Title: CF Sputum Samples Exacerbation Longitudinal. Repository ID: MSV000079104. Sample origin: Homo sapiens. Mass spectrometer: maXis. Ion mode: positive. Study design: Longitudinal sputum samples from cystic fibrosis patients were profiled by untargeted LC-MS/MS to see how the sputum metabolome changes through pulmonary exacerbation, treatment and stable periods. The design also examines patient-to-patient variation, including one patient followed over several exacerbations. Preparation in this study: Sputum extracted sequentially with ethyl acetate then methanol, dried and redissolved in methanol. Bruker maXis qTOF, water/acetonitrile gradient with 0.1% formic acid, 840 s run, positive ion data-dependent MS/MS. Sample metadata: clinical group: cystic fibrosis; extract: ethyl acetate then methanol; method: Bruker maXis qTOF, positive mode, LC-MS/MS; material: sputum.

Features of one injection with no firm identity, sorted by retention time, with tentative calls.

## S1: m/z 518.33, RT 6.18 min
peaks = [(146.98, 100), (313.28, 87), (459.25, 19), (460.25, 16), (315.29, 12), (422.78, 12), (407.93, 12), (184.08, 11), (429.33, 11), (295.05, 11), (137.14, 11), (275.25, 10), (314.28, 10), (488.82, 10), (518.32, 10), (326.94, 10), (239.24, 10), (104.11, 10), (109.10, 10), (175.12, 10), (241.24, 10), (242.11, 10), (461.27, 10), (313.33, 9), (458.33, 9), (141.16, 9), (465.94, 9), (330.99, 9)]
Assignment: Tentative composition C26H49NO7P+.

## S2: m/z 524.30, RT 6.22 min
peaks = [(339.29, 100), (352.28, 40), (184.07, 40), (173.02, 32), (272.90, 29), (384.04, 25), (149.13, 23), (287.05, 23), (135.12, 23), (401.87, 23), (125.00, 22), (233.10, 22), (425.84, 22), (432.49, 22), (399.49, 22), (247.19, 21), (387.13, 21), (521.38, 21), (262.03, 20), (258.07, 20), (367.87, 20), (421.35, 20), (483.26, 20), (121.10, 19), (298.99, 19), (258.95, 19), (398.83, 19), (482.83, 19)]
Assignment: Tentative composition C24H47NO9P+. This scan alone may not settle the call.

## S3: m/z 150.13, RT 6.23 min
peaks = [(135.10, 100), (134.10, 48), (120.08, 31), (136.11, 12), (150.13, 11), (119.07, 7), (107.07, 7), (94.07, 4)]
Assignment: The ion is C10H16N+.

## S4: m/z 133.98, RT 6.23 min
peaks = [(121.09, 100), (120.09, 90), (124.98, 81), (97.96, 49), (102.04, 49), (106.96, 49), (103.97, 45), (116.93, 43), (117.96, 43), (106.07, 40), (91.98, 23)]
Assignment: Likely inorganic or metal-containing ion. This scan alone may not settle the call. (p = 0.61)

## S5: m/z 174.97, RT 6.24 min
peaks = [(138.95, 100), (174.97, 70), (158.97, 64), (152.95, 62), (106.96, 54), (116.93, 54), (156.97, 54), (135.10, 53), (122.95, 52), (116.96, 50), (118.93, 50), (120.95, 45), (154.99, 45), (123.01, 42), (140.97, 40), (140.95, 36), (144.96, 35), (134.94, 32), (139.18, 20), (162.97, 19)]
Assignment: Likely inorganic or metal-containing ion. (p = 0.65)

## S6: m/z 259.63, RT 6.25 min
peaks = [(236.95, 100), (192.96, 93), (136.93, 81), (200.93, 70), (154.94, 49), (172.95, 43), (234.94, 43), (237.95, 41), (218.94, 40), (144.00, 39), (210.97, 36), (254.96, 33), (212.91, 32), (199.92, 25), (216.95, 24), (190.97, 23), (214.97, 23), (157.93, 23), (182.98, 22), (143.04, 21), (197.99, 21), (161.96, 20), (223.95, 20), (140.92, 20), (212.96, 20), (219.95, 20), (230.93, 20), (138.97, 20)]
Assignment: Likely inorganic or metal-containing ion. (p = 0.65)

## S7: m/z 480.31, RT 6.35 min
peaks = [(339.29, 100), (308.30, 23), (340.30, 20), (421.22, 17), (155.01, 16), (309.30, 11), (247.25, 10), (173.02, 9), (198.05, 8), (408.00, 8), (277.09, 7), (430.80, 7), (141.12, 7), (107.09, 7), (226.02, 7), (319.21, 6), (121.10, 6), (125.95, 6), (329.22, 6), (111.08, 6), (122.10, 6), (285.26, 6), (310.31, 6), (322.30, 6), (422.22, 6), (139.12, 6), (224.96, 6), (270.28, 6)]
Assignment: Tentative composition C23H47NO7P+. (p = 0.58)

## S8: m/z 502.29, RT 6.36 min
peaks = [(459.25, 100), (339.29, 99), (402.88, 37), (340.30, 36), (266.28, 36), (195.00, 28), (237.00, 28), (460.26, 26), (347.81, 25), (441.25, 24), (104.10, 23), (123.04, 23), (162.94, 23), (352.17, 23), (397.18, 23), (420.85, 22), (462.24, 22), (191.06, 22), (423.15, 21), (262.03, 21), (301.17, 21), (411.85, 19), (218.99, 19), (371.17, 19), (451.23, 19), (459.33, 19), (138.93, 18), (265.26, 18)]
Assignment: Tentative composition C23H46NNaO7P+. This scan alone may not settle the call.

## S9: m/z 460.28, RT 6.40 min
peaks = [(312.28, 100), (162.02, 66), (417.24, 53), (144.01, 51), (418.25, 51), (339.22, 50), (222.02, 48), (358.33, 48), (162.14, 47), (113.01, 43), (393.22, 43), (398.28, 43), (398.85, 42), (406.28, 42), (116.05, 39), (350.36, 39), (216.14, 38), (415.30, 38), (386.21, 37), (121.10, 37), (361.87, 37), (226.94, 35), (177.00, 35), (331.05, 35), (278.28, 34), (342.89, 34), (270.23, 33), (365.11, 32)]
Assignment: Tentative composition C21H44NNaO6P+. This scan alone may not settle the call.

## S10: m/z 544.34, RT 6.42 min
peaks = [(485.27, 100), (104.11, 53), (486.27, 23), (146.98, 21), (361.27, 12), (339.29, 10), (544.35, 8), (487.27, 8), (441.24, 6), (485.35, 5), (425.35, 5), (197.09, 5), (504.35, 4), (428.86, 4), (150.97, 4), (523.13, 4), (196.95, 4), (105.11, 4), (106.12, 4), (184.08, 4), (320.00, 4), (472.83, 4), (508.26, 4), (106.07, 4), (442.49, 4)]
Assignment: Tentatively the lipid LPC 18:1 (C26H52NO7P, [M+Na]+). (p = 0.56)

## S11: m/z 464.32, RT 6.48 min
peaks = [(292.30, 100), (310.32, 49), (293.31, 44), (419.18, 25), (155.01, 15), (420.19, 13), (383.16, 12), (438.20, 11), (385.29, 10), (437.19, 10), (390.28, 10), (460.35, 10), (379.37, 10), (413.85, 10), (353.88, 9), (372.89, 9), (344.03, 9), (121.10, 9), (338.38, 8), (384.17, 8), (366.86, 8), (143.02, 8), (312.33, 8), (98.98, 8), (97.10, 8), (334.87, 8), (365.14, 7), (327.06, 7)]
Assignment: Tentative composition C23H47NO6P+. This scan alone may not settle the call.

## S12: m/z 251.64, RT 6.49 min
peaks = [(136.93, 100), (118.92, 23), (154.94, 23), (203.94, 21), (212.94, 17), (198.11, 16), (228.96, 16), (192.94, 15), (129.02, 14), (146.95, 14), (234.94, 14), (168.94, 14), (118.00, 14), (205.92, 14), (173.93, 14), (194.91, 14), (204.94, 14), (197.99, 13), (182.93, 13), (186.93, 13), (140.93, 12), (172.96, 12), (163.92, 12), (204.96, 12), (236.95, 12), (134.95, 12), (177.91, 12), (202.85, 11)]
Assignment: Likely inorganic or metal-containing ion. (p = 0.65)

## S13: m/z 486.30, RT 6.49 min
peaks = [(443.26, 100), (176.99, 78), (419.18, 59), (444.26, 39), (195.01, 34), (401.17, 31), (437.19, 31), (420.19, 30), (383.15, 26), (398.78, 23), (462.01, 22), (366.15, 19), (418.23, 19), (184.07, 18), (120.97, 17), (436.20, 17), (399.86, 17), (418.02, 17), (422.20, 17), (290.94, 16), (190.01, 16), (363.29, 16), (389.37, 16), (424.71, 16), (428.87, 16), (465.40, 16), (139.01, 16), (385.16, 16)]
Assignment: Tentative composition C23H46NNaO6P+. Another ion of the same compound would help confirm this.

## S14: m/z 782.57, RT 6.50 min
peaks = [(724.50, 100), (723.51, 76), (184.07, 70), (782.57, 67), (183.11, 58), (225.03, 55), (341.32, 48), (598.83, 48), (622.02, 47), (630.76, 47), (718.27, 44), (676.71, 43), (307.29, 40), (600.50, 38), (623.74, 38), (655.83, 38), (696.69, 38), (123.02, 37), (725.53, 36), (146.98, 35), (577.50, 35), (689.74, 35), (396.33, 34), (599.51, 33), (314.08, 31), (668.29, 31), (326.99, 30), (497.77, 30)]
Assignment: The ion is C42H82NNaO8P+. Another ion of the same compound would help confirm this.

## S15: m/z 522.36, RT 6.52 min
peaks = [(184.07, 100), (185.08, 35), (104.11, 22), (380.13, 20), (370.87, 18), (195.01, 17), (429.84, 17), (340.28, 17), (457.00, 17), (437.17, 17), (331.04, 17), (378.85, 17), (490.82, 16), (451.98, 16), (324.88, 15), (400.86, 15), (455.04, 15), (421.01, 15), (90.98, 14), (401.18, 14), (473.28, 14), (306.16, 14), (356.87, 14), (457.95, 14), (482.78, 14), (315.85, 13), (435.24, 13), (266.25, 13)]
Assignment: Tentative composition C26H53NO7P+. This scan alone may not settle the call.

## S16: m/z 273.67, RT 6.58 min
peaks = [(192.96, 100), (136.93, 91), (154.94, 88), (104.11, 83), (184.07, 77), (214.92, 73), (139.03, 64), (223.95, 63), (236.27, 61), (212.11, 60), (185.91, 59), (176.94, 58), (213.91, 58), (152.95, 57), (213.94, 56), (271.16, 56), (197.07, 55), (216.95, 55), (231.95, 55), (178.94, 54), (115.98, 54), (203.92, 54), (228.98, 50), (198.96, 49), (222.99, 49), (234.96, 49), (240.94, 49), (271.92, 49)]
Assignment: Likely inorganic or metal-containing ion. (p = 0.65)

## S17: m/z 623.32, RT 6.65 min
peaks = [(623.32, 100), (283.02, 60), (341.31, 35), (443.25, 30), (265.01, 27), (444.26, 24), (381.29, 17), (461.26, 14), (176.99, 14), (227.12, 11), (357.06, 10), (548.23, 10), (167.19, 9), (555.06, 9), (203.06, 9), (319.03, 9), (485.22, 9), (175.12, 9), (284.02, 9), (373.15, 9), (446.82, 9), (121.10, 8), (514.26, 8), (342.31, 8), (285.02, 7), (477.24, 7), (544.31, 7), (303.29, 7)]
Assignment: Tentatively the lipid LPI 18:0 (C27H53O12P, [M+Na]+).

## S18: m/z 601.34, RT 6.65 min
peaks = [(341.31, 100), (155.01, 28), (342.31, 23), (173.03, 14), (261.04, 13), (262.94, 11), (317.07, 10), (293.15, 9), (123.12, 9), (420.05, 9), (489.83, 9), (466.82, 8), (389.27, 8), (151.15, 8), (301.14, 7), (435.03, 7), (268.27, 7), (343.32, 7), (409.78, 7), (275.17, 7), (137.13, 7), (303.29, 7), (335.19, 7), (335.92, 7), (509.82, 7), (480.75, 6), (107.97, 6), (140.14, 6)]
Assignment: Tentatively the lipid LPI 18:0 (C27H53O12P, [M+H]+). This scan alone may not settle the call. (p = 0.69)

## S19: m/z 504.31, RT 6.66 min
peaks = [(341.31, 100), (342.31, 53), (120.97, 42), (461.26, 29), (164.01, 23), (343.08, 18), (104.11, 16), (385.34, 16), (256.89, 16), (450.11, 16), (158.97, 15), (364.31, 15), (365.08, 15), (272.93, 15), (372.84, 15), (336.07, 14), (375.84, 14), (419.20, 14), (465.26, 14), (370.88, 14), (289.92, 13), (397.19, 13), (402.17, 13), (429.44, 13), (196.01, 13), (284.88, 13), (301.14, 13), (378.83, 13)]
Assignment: Tentative composition C23H48NNaO7P+. This scan alone may not settle the call.
